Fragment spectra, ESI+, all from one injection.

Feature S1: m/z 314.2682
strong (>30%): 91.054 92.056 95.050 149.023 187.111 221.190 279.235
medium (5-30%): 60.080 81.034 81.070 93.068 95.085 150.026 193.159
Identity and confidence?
Ion formula probably C18H36NO3+. It comes off at 16.0 min.

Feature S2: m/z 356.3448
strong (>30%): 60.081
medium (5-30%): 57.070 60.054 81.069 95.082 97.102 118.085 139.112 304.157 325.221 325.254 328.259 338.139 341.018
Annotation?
By mass alone: 97.102 C7H13+, 60.081 C3H10N+, 57.070 C4H9+. No confident formula. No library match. It comes off at 16.0 min.

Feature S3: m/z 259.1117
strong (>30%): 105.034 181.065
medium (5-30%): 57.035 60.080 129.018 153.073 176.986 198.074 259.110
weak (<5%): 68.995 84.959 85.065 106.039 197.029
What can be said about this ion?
Ion formula probably C19H15O+. It comes off at 16.0 min.
Chance of each structure for C19H14O [M+H]+: O=C(c1ccccc1)c1ccc(-c2ccccc2)cc1 38%; phenyl-(3-phenylphenyl)methanone, O=C(c1ccccc1)c1cccc(-c2ccccc2)c1 7%; O=C(c1ccccc1)c1ccc2c3c(cccc13)CC2 3%; other 52%
Peak formulas, by exact mass: 105.034 = C7H5O+; 181.065 = C13H9O+; 259.110 = C19H15O+ (precursor)

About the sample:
Acquired on: 6545 Q-TOF LC/MS
Sample: run type: blank
Dataset: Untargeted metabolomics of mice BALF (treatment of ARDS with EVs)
